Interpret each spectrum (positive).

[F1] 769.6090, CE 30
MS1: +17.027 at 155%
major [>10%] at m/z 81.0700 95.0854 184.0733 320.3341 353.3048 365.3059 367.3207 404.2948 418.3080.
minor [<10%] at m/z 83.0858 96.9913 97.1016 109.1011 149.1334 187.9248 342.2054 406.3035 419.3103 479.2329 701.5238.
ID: By mass alone: 109.1011 C8H13+, 95.0854 C7H11+, 81.0700 C6H9+. RT = 17.1 min

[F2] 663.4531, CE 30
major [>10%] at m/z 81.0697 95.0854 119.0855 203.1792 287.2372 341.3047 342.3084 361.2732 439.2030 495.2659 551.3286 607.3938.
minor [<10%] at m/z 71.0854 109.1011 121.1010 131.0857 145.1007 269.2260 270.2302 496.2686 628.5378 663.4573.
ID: Likely Tris(2,4-di-tert-butylphenyl)phosphate, CC(C)(C)c1ccc(OP(=O)(Oc2ccc(C(C)(C)C)cc2C(C)(C)C)Oc2ccc(C(C)(C)C)cc2C(C)(C)C)c(C(C)(C)C)c1 or a close isomer (C42H63O4P, [M+H]+). (p = 0.73) The spectrum may be mixed. RT = 17.1 min.
Structure candidates for C42H63O4P [M+H]+, most likely first: Tris(2,4-di-tert-butylphenyl)phosphate, CC(C)(C)c1ccc(OP(=O)(Oc2ccc(C(C)(C)C)cc2C(C)(C)C)Oc2ccc(C(C)(C)C)cc2C(C)(C)C)c(C(C)(C)C)c1, p=0.27; tris(3,5-ditert-butylphenyl) phosphate, CC(C)(C)c1cc(OP(=O)(Oc2cc(C(C)(C)C)cc(C(C)(C)C)c2)Oc2cc(C(C)(C)C)cc(C(C)(C)C)c2)cc(C(C)(C)C)c1, p=0.08; tris(2,5-ditert-butylphenyl) phosphate, CC(C)(C)c1ccc(C(C)(C)C)c(OP(=O)(Oc2cc(C(C)(C)C)ccc2C(C)(C)C)Oc2cc(C(C)(C)C)ccc2C(C)(C)C)c1, p=0.04; tris(3,4-ditert-butylphenyl) phosphate, CC(C)(C)c1ccc(OP(=O)(Oc2ccc(C(C)(C)C)c(C(C)(C)C)c2)Oc2ccc(C(C)(C)C)c(C(C)(C)C)c2)cc1C(C)(C)C, p=0.03; something else, p=0.58

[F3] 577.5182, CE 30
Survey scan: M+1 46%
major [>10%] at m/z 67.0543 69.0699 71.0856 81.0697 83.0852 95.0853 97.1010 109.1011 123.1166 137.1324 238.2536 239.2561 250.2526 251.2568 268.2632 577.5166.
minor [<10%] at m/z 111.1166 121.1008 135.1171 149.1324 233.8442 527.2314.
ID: Best ion formula, uncertain: C37H69O4+. This spectrum alone may not be enough to confirm it. (p = 0.60). RT = 17.1 min

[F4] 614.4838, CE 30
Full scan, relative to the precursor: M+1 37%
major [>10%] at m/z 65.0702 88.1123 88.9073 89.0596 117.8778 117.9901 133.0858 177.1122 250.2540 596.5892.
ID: Best ion formula, uncertain: C31H68NO10+. (p = 0.74). RT = 17.1 min

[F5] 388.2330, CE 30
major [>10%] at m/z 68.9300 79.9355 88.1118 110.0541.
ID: Best ion formula, uncertain: C19H34NO7+. Another ion of the same compound would help confirm this. (p = 0.69) The spectrum may be mixed. RT = 17.1 min

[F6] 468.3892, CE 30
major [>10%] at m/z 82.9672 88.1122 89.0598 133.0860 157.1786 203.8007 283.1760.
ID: Best ion formula, uncertain: C24H54NO7+. Likely class: Organooxygen compounds. (p = 0.77) The spectrum may be mixed. RT = 17.1 min

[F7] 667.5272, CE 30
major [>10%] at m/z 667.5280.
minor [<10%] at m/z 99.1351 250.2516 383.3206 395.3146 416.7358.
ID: The ion is C41H72NaO5+. Another ion of the same compound would help confirm this. The spectrum may be mixed. RT = 17.1 min

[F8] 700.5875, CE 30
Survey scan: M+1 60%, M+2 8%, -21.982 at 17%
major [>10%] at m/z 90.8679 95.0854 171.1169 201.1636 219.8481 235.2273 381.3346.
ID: By mass alone: 171.1169 C13H15+, 95.0854 C7H11+. Formula candidates: C44H78NO5+, score 0.78. If right, neutral C44H74O5, [M+NH4]+. RT = 17.1 min

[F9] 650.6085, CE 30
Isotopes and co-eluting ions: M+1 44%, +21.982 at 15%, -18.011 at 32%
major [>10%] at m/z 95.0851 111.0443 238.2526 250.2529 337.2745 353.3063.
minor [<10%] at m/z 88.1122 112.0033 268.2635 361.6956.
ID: A weak lead: Cer 41:2;O3, C41H79NO4, [M+H]+. (p = 0.51). RT = 17.1 min

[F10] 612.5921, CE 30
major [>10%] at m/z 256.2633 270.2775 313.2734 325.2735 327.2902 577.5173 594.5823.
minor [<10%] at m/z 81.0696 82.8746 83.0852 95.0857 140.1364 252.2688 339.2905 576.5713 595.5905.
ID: Ion C38H78NO4+, likely [M+H]+ of C38H77NO4; structure open. Likely class: Sphingolipids. (p = 0.95) The spectrum may be mixed. RT = 17.1 min

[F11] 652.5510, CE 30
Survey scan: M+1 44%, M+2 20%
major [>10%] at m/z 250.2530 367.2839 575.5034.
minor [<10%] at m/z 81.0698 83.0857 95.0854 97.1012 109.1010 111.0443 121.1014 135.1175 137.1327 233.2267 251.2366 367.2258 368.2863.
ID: Best ion formula, uncertain: C39H74NO6+. RT = 17.2 min

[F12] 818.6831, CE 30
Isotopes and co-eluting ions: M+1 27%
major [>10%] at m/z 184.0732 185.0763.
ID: Likely the lipid PC O-38:2 (C46H90NO7P, [M+NH4]+). The selected precursor is its M+1 isotope peak. (p = 0.70). RT = 17.2 min

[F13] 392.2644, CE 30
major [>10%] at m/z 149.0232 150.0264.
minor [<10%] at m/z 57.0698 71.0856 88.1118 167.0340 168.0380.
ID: Best ion formula, uncertain: C19H38NO7+. Another ion of the same compound would help confirm this. (p = 0.71) The spectrum may be mixed. RT = 17.2 min

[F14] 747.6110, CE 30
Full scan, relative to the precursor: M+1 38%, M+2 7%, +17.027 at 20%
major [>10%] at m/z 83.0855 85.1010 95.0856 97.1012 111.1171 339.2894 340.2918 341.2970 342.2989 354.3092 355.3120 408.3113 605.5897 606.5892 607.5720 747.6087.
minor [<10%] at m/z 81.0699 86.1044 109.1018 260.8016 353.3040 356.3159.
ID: Best ion formula, uncertain: C42H85NO7P+. The selected precursor is its M+1 isotope peak. RT = 17.2 min

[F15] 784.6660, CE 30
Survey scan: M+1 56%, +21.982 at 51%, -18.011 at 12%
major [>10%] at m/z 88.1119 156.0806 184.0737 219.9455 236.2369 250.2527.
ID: By mass alone: 156.0806 C11H10N+, 88.1119 C5H14N+. RT = 17.2 min

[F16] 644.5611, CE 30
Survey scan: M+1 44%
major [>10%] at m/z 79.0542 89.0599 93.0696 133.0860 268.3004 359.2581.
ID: Best ion formula, uncertain: C41H74NO4+. RT = 17.2 min

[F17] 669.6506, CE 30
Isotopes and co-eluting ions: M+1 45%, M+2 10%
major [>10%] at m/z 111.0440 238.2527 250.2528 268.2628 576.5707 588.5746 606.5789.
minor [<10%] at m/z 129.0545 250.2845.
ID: Likely the lipid Cer 41:1;O3 (C41H81NO4, [M+NH4]+). (p = 0.72). RT = 17.2 min

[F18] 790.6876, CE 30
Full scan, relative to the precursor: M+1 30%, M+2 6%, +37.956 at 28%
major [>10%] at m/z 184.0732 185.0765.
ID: Lipid SM 40:0;O2 (C45H93N2O6P, [M+H]+); chains and positions are not fixed. The selected precursor is its M+1 isotope peak. (p = 0.90). RT = 17.2 min

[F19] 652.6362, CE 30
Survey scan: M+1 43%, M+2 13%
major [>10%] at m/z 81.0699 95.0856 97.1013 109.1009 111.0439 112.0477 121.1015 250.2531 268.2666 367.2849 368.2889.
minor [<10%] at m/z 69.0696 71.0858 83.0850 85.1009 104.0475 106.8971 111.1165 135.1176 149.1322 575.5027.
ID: By mass alone: 149.1322 C11H17+, 111.0439 C6H7O2+, 109.1009 C8H13+, 97.1013 C7H13+, 95.0856 C7H11+, 85.1009 C6H13+, 83.0850 C6H11+, 81.0699 C6H9+. RT = 17.2 min

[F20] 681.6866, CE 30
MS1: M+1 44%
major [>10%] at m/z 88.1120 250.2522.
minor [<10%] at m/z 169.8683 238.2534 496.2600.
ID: A weak lead: Cer 43:1;O2, C43H85NO3, [M+NH4]+. This scan alone may not settle the call. (p = 0.65). RT = 17.2 min

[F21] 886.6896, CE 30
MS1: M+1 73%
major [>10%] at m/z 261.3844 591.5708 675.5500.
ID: Best ion formula, uncertain: C50H97NO9P+. This scan alone may not settle the call. (p = 0.74). RT = 17.2 min

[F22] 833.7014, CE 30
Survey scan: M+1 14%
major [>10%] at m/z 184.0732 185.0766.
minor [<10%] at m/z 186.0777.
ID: A weak lead: SM 42:1;O3, C47H95N2O7P, [M+H]+. The selected precursor is its M+2 isotope peak. (p = 0.66). RT = 17.2 min

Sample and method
Organism: Caenorhabditis elegans
Instrument: Thermo Orbitrap ID-X Tribrid
Material: whole worms (day 1 adults)
Method: positive mode lipidomics, C18
Medium: NGM plates with OP50, 51 mM NaCl
Genotype: wild type
Time: day 1 adult
This injection: sample source: C.Elegans tissue
Data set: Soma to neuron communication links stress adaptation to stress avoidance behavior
